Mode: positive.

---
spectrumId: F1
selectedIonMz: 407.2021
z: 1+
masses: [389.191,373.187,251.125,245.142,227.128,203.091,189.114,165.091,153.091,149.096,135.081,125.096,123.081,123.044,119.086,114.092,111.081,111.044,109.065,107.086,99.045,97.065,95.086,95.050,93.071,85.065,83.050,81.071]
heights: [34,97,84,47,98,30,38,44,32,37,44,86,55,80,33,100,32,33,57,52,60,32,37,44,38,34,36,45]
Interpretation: Losses from the precursor: H2O to 389.191. Low-mass fragments fit 149.096 C10H13O+, 135.081 C9H11O+, 125.096 C8H13O+, 123.081 C8H11O+, 123.044 C7H7O2+, 119.086 C9H11+, 114.092 C6H12NO+, 111.081 C7H11O+, 111.044 C6H7O2+, 109.065 C7H9O+, 107.086 C8H11+, 99.045 C5H7O2+, 97.065 C6H9O+, 95.086 C7H11+, 95.050 C6H7O+, 93.071 C7H9+, 85.065 C5H9O+, 83.050 C5H7O+, 81.071 C6H9+. tR 205 s.

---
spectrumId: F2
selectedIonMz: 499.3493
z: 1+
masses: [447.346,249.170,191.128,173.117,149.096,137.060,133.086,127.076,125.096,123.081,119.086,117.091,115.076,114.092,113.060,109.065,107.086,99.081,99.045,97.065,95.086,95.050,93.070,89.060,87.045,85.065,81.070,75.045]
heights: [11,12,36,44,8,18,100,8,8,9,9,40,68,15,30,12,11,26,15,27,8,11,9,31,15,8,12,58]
annotation: [null,"C12H25O5+","C9H19O4+","C9H17O3+","C10H13O+","C8H9O2+",null,"C7H11O2+","C8H13O+","C8H11O+","C9H11+","C6H13O2+","C6H11O2+",null,"C6H9O2+","C7H9O+","C8H11+","C6H11O+","C5H7O2+","C6H9O+","C7H11+","C6H7O+","C7H9+","C4H9O2+","C4H7O2+","C5H9O+","C6H9+","C3H7O2+"]
Interpretation: C24H51O10+; most likely C24H50O10 as [M+H]+. No structure assigned. (p = 0.87). tR 206 s.

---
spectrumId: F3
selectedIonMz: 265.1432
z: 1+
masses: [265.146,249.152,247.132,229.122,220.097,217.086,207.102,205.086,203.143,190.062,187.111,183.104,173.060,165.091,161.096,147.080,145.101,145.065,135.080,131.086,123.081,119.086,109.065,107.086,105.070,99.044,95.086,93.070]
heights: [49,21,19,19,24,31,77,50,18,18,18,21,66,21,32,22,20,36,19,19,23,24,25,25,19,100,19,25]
annotation: ["precursor",null,"C15H19O3+ (H2O lost)","C15H17O2+ (2 H2O lost)",null,"C13H13O3+ (C2H8O lost)","C12H15O3+ (C3H6O lost)","C12H13O3+ (C3H8O lost)","C14H19O+ (CH2O3 lost)","C11H10O3+•","C13H15O+ (C2H6O3 lost)",null,null,"C10H13O2+","C11H13O+","C10H11O+","C11H13+","C10H9O+","C9H11O+","C10H11+","C8H11O+","C9H11+","C7H9O+","C8H11+","C8H9+","C5H7O2+","C7H11+","C7H9+"]
Interpretation: Ion formula C15H21O4+; adduct and structure open. A better scan would help confirm this. (p = 0.92). tR 206 s.

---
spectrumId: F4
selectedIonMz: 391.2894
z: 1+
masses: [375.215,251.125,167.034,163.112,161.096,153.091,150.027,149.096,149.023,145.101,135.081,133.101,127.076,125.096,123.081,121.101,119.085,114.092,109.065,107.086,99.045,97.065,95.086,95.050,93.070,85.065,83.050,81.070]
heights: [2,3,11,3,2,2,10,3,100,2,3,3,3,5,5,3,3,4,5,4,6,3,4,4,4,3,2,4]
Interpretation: Low-mass fragments fit 125.096 C8H13O+, 109.065 C7H9O+, 99.045 C5H7O2+. tR 207 s.

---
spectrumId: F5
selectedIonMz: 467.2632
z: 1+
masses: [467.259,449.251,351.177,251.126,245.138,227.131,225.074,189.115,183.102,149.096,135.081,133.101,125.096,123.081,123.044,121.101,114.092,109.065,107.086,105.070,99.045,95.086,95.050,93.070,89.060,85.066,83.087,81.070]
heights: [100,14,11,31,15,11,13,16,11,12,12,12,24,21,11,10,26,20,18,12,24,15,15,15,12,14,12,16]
annotation: ["precursor","C23H38NaO7+ (H2O lost)","C17H28NaO6+","C12H20NaO4+","C12H21O5+",null,"C9H14NaO5+",null,"C10H15O3+","C10H13O+","C9H11O+",null,"C8H13O+","C8H11O+","C7H7O2+","C9H13+",null,"C7H9O+","C8H11+","C8H9+","C5H7O2+","C7H11+","C6H7O+","C7H9+","C4H9O2+","C5H9O+",null,"C6H9+"]
Interpretation: Tentative composition C23H40NaO8+. A better scan would help confirm this. (p = 0.62). tR 208 s.

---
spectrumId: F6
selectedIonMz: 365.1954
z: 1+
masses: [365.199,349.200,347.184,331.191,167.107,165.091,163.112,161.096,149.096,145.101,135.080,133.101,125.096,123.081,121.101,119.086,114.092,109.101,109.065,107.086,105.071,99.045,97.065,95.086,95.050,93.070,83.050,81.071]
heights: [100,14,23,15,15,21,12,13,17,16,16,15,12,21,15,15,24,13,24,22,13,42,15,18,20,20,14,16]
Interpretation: Losses from the precursor: H2O to 347.184. Low-mass fragments fit 163.112 C11H15O+, 149.096 C10H13O+, 145.101 C11H13+, 135.080 C9H11O+, 125.096 C8H13O+, 123.081 C8H11O+, 121.101 C9H13+, 119.086 C9H11+, 114.092 C6H12NO+, 109.101 C8H13+, 109.065 C7H9O+, 107.086 C8H11+, 99.045 C5H7O2+, 97.065 C6H9O+, 95.086 C7H11+, 95.050 C6H7O+, 93.070 C7H9+, 83.050 C5H7O+, 81.071 C6H9+. tR 209 s.

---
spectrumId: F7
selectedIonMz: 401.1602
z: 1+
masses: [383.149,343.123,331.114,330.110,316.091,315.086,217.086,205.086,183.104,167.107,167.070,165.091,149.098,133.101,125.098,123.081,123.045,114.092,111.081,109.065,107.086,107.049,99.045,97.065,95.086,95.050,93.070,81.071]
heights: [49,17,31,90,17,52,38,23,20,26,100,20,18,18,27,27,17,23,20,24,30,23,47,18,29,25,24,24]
annotation: ["C22H23O6+ (H2O lost)",null,null,"C18H18O6+•",null,"C17H15O6+ (C5H10O lost)","C13H13O3+","C12H13O3+",null,"C10H15O2+","C9H11O3+","C10H13O2+",null,null,null,"C8H11O+","C7H7O2+",null,"C7H11O+","C7H9O+","C8H11+","C7H7O+","C5H7O2+","C6H9O+","C7H11+","C6H7O+","C7H9+","C6H9+"]
Interpretation: Tentative composition C22H25O7+. (p = 0.69). tR 209 s.

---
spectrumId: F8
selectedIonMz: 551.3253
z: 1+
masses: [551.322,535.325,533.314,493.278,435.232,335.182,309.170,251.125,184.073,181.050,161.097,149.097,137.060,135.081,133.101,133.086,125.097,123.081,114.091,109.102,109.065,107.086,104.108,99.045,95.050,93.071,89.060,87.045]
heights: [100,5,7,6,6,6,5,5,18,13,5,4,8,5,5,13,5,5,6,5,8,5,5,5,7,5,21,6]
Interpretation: Losses from the precursor: H2O to 533.314. Low-mass fragments fit 149.097 C10H13O+, 135.081 C9H11O+, 123.081 C8H11O+, 114.091 C6H12NO+, 109.065 C7H9O+, 107.086 C8H11+, 99.045 C5H7O2+, 95.050 C6H7O+, 89.060 C4H9O2+, 87.045 C4H7O2+. Often a marker: 89.060 (polyethylene glycol unit); isomers are possible. tR 210 s.

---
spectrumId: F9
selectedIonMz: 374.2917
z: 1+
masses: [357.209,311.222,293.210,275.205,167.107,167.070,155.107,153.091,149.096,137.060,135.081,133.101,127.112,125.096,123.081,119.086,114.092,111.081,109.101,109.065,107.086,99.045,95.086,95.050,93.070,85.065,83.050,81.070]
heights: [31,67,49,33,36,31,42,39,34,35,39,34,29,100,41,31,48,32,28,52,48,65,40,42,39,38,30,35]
annotation: [null,"C18H31O4+ (C2H9NO lost)","C18H29O3+ (C2H11NO2 lost)",null,"C10H15O2+","C9H11O3+","C9H15O2+","C9H13O2+","C10H13O+","C8H9O2+","C9H11O+",null,"C8H15O+","C8H13O+","C8H11O+","C9H11+","C6H12NO+","C7H11O+","C8H13+","C7H9O+","C8H11+","C5H7O2+","C7H11+","C6H7O+","C7H9+","C5H9O+","C5H7O+","C6H9+"]
Interpretation: Tentative composition C20H40NO5+. A better scan would help confirm this. (p = 0.65). tR 210 s.

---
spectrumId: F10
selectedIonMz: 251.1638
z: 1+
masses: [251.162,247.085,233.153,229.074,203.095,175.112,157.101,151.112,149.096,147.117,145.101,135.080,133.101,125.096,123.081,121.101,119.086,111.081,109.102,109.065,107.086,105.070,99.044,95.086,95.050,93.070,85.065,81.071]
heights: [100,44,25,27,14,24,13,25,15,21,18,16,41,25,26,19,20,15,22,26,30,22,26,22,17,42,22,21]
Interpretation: Losses from the precursor: H2O to 233.153. Low-mass fragments fit 151.112 C10H15O+, 147.117 C11H15+, 145.101 C11H13+, 135.080 C9H11O+, 125.096 C8H13O+, 123.081 C8H11O+, 121.101 C9H13+, 119.086 C9H11+, 111.081 C7H11O+, 109.102 C8H13+, 109.065 C7H9O+, 107.086 C8H11+, 105.070 C8H9+, 99.044 C5H7O2+, 95.086 C7H11+, 95.050 C6H7O+, 93.070 C7H9+, 85.065 C5H9O+, 81.071 C6H9+. tR 211 s.

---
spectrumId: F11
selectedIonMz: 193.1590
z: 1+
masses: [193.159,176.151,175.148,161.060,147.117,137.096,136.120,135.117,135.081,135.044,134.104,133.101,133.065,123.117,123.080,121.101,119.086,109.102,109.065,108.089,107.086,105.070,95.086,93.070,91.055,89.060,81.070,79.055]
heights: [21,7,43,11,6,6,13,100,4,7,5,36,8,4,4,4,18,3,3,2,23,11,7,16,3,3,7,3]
annotation: ["precursor",null,"C13H19+ (H2O lost)",null,"C11H15+ (C2H6O lost)","C9H13O+ (C4H8 lost)",null,"C10H15+ (C3H6O lost)","C9H11O+ (C4H10 lost)",null,null,null,null,"C9H15+ (C4H6O lost)",null,null,"C9H11+ (C4H10O lost)",null,null,null,"C8H11+ (C5H10O lost)","C8H9+ (C5H12O lost)","C7H11+ (C6H10O lost)","C7H9+",null,null,"C6H9+",null]
Interpretation: C13H21O+; most likely C13H20O as [M+H]+. No structure assigned. (p = 0.80). tR 212 s.
Candidates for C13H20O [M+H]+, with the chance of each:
Ionone, CC(=O)C=CC1C(C)=CCCC1(C)C, p=0.05
1-(3-methyl-6-prop-1-en-2-ylcyclohex-2-en-1-yl)propan-2-one, C=C(C)C1CCC(C)=CC1CC(C)=O, p=0.05
pseudoionone, CC(=O)C=CC=C(C)CCC=C(C)C, p=0.04
not listed, p=0.86

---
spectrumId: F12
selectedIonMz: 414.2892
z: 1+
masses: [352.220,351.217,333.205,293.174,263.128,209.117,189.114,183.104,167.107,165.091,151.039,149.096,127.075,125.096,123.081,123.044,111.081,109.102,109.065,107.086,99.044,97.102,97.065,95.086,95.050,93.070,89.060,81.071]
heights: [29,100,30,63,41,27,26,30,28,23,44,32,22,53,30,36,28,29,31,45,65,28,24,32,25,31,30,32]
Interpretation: Low-mass fragments fit 149.096 C10H13O+, 127.075 C7H11O2+, 125.096 C8H13O+, 123.081 C8H11O+, 123.044 C7H7O2+, 111.081 C7H11O+, 109.102 C8H13+, 109.065 C7H9O+, 107.086 C8H11+, 99.044 C5H7O2+, 97.102 C7H13+, 97.065 C6H9O+, 95.086 C7H11+, 95.050 C6H7O+, 93.070 C7H9+, 89.060 C4H9O2+, 81.071 C6H9+. Often a marker: 89.060 (polyethylene glycol unit); isomers are possible. tR 212 s.

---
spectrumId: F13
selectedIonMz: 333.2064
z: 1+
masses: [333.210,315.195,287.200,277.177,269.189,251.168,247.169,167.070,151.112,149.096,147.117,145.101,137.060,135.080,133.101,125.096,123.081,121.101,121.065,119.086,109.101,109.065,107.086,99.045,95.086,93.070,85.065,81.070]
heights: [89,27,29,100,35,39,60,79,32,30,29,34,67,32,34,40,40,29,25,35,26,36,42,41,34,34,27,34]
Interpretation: Losses from the precursor: CH2O2 to 287.200. Low-mass fragments fit 149.096 C10H13O+, 147.117 C11H15+, 145.101 C11H13+, 135.080 C9H11O+, 125.096 C8H13O+, 123.081 C8H11O+, 121.101 C9H13+, 121.065 C8H9O+, 119.086 C9H11+, 109.101 C8H13+, 109.065 C7H9O+, 107.086 C8H11+, 99.045 C5H7O2+, 95.086 C7H11+, 93.070 C7H9+, 85.065 C5H9O+, 81.070 C6H9+. tR 213 s.

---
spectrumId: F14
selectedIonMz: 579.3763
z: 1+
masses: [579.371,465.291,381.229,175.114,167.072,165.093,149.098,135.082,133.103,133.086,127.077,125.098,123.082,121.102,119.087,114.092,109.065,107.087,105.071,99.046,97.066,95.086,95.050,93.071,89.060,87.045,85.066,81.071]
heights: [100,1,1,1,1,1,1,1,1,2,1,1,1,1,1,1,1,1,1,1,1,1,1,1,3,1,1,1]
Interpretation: Low-mass fragments fit 114.092 C6H12NO+, 109.065 C7H9O+, 95.050 C6H7O+, 89.060 C4H9O2+. Often a marker: 89.060 (polyethylene glycol unit); isomers are possible. tR 213 s.

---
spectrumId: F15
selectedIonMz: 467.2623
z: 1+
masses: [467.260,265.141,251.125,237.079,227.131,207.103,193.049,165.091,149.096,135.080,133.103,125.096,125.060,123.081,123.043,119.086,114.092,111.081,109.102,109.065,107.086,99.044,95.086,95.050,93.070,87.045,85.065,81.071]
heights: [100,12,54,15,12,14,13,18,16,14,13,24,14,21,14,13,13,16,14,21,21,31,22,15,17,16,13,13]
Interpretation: Low-mass fragments fit 149.096 C10H13O+, 135.080 C9H11O+, 125.096 C8H13O+, 123.081 C8H11O+, 119.086 C9H11+, 114.092 C6H12NO+, 111.081 C7H11O+, 109.102 C8H13+, 109.065 C7H9O+, 107.086 C8H11+, 99.044 C5H7O2+, 95.086 C7H11+, 95.050 C6H7O+, 93.070 C7H9+, 87.045 C4H7O2+, 85.065 C5H9O+. tR 213 s.

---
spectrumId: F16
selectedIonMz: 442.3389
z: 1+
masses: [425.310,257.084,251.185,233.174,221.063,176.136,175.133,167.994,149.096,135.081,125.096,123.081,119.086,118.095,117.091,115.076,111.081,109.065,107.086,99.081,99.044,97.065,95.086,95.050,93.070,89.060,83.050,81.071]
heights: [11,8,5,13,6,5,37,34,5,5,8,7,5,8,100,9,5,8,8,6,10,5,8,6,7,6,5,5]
annotation: ["C21H45O8+ (NH3 lost)",null,"C12H27O5+","C12H25O4+",null,null,"C9H19O3+",null,"C10H13O+","C9H11O+","C8H13O+","C8H11O+","C9H11+",null,"C6H13O2+","C6H11O2+","C7H11O+","C7H9O+","C8H11+","C6H11O+","C5H7O2+","C6H9O+","C7H11+","C6H7O+","C7H9+","C4H9O2+","C5H7O+","C6H9+"]
Interpretation: Likely PPG (7), CC(O)COC(C)COC(C)COC(C)COC(C)COC(C)COC(C)CO or a close isomer (C21H44O8, [M+NH4]+). (p = 0.79). tR 214 s.
Candidates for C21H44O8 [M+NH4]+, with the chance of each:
PPG (7), CC(O)COC(C)COC(C)COC(C)COC(C)COC(C)COC(C)CO, p=0.43
OCCCOCCCOCCCOCCCOCCCOCCCOCCCO, p=0.10
CC(O)COCC(C)OCC(C)OCC(C)OCC(C)OCC(C)OCC(C)O, p=0.07
not listed, p=0.40

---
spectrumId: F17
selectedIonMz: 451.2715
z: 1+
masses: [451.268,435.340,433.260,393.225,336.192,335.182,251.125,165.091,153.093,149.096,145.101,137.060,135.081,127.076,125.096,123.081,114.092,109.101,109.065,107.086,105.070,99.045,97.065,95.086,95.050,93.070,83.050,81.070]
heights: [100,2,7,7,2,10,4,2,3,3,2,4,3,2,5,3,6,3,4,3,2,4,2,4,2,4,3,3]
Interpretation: Low-mass fragments fit 149.096 C10H13O+, 145.101 C11H13+, 135.081 C9H11O+, 127.076 C7H11O2+, 125.096 C8H13O+, 123.081 C8H11O+, 114.092 C6H12NO+, 109.101 C8H13+, 109.065 C7H9O+, 107.086 C8H11+, 105.070 C8H9+, 99.045 C5H7O2+, 97.065 C6H9O+, 95.086 C7H11+, 95.050 C6H7O+, 93.070 C7H9+, 83.050 C5H7O+, 81.070 C6H9+. tR 214 s.

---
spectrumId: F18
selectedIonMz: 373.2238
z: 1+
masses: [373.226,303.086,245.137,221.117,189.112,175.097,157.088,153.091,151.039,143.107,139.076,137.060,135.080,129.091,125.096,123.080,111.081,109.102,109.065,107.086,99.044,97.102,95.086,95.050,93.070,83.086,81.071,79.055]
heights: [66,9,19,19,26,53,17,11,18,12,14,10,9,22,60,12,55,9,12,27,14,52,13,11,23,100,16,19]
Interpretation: Tentative formulas, best first: C20H29N4O3+ 0.11. Low-mass fragments fit 135.080 C9H11O+, 129.091 C7H13O2+, 125.096 C8H13O+, 123.080 C8H11O+, 111.081 C7H11O+, 109.102 C8H13+, 109.065 C7H9O+, 107.086 C8H11+, 99.044 C5H7O2+, 97.102 C7H13+, 95.086 C7H11+, 95.050 C6H7O+, 93.070 C7H9+, 83.086 C6H11+, 81.071 C6H9+, 79.055 C6H7+. tR 215 s.

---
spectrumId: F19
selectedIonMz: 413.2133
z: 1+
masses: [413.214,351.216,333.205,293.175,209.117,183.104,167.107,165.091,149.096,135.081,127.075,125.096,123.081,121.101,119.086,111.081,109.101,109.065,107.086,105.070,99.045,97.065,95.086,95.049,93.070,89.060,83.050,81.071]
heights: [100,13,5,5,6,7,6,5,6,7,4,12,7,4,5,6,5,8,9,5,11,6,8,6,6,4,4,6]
annotation: ["precursor","C18H32NaO5+ (CH2O3 lost)","C18H30NaO4+ (CH4O4 lost)","C17H25O4+","C12H17O3+",null,"C10H15O2+","C10H13O2+","C10H13O+","C9H11O+","C7H11O2+","C8H13O+","C8H11O+","C9H13+","C9H11+","C7H11O+","C8H13+","C7H9O+","C8H11+","C8H9+","C5H7O2+","C6H9O+","C7H11+","C6H7O+","C7H9+","C4H9O2+","C5H7O+","C6H9+"]
Interpretation: Tentative composition C19H34NaO8+. This ion alone may not settle the call. (p = 0.61). tR 216 s.

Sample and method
Source given for the study: environmental samples
MS platform: Q Exactive
Preparation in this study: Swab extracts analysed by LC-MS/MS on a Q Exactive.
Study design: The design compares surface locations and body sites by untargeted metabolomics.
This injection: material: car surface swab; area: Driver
Data set: MS Human habitat Group 3
